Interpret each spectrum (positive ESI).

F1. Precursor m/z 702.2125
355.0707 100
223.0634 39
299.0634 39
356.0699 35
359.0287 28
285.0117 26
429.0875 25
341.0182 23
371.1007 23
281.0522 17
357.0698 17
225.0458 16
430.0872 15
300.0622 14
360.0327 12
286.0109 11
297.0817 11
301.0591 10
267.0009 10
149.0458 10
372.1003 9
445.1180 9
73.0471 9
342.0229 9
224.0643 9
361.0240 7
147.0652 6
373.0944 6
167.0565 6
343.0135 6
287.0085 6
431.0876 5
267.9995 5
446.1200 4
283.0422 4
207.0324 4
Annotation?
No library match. No confident formula. Low-mass fragments fit 167.0565 C6H7N4O2+, 149.0458 C6H5N4O+. Retention time: 9.4 min.

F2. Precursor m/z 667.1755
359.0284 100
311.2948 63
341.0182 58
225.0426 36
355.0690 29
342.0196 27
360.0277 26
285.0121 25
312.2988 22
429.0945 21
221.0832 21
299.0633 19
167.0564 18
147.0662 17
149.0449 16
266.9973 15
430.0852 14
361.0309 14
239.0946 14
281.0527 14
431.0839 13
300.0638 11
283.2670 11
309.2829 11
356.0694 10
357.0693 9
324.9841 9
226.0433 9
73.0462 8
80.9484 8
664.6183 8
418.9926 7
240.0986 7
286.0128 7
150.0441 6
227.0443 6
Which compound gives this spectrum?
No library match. No confident formula. Low-mass fragments fit 167.0564 C6H7N4O2+, 149.0449 C5H9O5+. Retention time: 9.4 min.

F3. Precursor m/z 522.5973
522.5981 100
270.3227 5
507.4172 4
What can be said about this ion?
Ion formula C36H76N+; adduct and structure open. This scan alone may not settle the call. Retention time: 9.5 min.

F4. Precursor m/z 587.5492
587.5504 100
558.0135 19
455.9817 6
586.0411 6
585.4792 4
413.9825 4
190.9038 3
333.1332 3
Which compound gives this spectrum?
Ion formula C36H72N2NaO2+; adduct and structure open. This ion alone may not settle the call. Retention time: 9.8 min.

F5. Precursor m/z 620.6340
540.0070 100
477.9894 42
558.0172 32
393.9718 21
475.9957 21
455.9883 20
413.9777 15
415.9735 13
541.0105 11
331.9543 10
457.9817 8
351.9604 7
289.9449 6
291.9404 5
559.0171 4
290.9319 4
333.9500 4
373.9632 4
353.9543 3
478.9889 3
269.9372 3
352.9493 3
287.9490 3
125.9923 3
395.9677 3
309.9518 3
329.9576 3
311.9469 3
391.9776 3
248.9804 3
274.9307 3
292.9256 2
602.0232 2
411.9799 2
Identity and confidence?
Likely inorganic or metal-containing ion. This scan alone may not settle the call. Retention time: 9.8 min.

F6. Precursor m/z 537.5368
282.2806 100 C18H36NO+
299.3083 20
283.2845 17
281.2956 15 C18H37N2+
365.1636 11
363.7971 8
256.2617 7
253.0453 6
309.1093 6
537.5392 6 C34H69N2O2+ precursor
318.7927 5
499.2689 5
366.1759 4
408.7835 4
336.8094 4
453.7895 4
381.8015 4
Annotation?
[M+H]+ of C34H68N2O2; a weak lead is N-[2-(hexadecanoylamino)ethyl]hexadecanamide, CCCCCCCCCCCCCCCC(=O)NCCNC(=O)CCCCCCCCCCCCCCC or something close to it. Retention time: 9.8 min.
Structure candidates for C34H68N2O2 [M+H]+, most likely first: N-[2-(hexadecanoylamino)ethyl]hexadecanamide, CCCCCCCCCCCCCCCC(=O)NCCNC(=O)CCCCCCCCCCCCCCC 0.63; other 0.37

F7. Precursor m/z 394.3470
394.3470 100 C28H44N+ precursor
134.0972 9 C9H12N+
322.2532 4 C23H32N+
135.0983 3
323.2627 3
Identity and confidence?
[M+H]+ of C28H43N, probably DODPA, CC(C)(C)CC(C)(C)c1ccc(Nc2ccc(C(C)(C)CC(C)(C)C)cc2)cc1. Retention time: 9.9 min.
Structure candidates for C28H43N [M+H]+, most likely first: DODPA, CC(C)(C)CC(C)(C)c1ccc(Nc2ccc(C(C)(C)CC(C)(C)C)cc2)cc1 0.71; CCCCCC(C)(C)c1ccc(Nc2ccc(C(C)(C)CCCCC)cc2)cc1 0.12; CCC(C)(C)C(C)(C)c1ccc(Nc2ccc(C(C)(C)C(C)(C)CC)cc2)cc1 0.04; other 0.13

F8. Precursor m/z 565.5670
310.3112 100 C20H40NO+
282.2800 96 C18H36NO+
311.3143 24
299.3057 22 C18H39N2O+
327.3373 20 C20H43N2O+
283.2825 19
309.3270 17 C20H41N2+
281.2963 16 C18H37N2+
565.5686 8 C36H73N2O2+ precursor
328.3400 5
300.3097 5
312.3176 3
284.2865 2
Annotation?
Likely N-[2-(hexadecanoylamino)ethyl]octadecanamide, CCCCCCCCCCCCCCCCCC(=O)NCCNC(=O)CCCCCCCCCCCCCCC or a close isomer (C36H72N2O2, [M+H]+). Retention time: 9.9 min.
Structure candidates for C36H72N2O2 [M+H]+, most likely first: N-[2-(hexadecanoylamino)ethyl]octadecanamide, CCCCCCCCCCCCCCCCCC(=O)NCCNC(=O)CCCCCCCCCCCCCCC 0.73; other 0.27

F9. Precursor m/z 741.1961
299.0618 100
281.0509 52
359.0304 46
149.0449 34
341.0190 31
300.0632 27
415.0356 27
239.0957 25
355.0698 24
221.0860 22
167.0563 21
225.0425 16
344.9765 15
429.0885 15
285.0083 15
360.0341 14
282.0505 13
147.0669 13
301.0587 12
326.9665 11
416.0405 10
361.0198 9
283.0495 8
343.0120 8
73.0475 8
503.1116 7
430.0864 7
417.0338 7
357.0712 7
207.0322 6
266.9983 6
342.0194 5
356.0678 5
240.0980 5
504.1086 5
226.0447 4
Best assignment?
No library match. No confident formula. Low-mass fragments fit 167.0563 C6H7N4O2+, 149.0449 C5H9O5+, 147.0669 C7H7N4+. Retention time: 9.9 min.

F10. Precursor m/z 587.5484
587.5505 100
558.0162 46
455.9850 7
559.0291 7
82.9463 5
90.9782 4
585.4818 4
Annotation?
Likely inorganic or metal-containing ion. This scan alone may not settle the call. Retention time: 10.3 min.

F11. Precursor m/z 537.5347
282.2802 100 C18H36NO+
299.3061 25 C18H39N2O+
283.2794 13
426.8014 12
281.2980 12
408.7842 11
363.7894 8
381.8001 7
318.7905 7
453.7829 7
365.1700 6
372.1671 5
336.8022 5
537.5335 5 C34H69N2O2+ precursor
363.1701 5
371.1595 5
489.7999 4
354.8190 4
309.1042 4
300.3080 4
284.2800 4
379.7919 3
What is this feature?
[M+H]+ of C34H68N2O2; a weak lead is N-[2-(hexadecanoylamino)ethyl]hexadecanamide, CCCCCCCCCCCCCCCC(=O)NCCNC(=O)CCCCCCCCCCCCCCC or something close to it. Class: Fatty Acyls. Retention time: 10.4 min.
Structure candidates for C34H68N2O2 [M+H]+, most likely first: N-[2-(hexadecanoylamino)ethyl]hexadecanamide, CCCCCCCCCCCCCCCC(=O)NCCNC(=O)CCCCCCCCCCCCCCC 0.65; other 0.35

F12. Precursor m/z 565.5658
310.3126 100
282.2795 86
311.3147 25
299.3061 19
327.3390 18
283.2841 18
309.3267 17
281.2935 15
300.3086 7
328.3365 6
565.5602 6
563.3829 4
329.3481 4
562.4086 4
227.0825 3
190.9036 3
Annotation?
Ion formula C36H73N2O2+; adduct and structure open. Retention time: 10.4 min.

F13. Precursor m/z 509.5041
254.2482 100 C16H32NO+
282.2805 98 C18H36NO+
283.2824 27
299.3078 24
281.2955 19 C18H37N2+
226.2155 18
310.3109 17 C20H40NO+
253.2660 17
255.2529 16
271.2769 10
318.7884 6
509.5052 6 C32H65N2O2+ precursor
507.3367 5
327.3378 5 C20H43N2O+
300.3118 4
316.7946 4
339.1777 4
228.2242 4
453.7823 3
408.7918 3
311.3122 3
227.2206 3
507.3040 3
272.2767 3
243.2479 3
237.1080 2
What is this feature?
[M+H]+ of C32H64N2O2; a weak lead is N-[2-(tetradecanoylamino)ethyl]hexadecanamide, CCCCCCCCCCCCCCCC(=O)NCCNC(=O)CCCCCCCCCCCCC or something close to it. This scan alone may not settle the call. Retention time: 10.6 min.
Structure candidates for C32H64N2O2 [M+H]+, most likely first: N-[2-(tetradecanoylamino)ethyl]hexadecanamide, CCCCCCCCCCCCCCCC(=O)NCCNC(=O)CCCCCCCCCCCCC 0.69; other 0.31

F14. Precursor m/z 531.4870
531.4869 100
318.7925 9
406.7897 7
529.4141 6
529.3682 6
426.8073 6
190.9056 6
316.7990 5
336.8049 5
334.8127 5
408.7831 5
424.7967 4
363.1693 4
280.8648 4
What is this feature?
Ion formula C32H64N2NaO2+; adduct and structure open. This ion alone may not settle the call. Retention time: 10.6 min.

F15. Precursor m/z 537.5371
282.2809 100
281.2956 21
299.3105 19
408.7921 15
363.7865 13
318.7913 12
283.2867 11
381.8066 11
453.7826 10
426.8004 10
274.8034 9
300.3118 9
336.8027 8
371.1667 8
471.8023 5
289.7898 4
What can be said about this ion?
Ion formula C34H69N2O2+; adduct and structure open. Retention time: 10.9 min.

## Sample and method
Organism: Acinonyx jubatus
Acquired on: maXis
Sample: material: feces; health: healthy
Project: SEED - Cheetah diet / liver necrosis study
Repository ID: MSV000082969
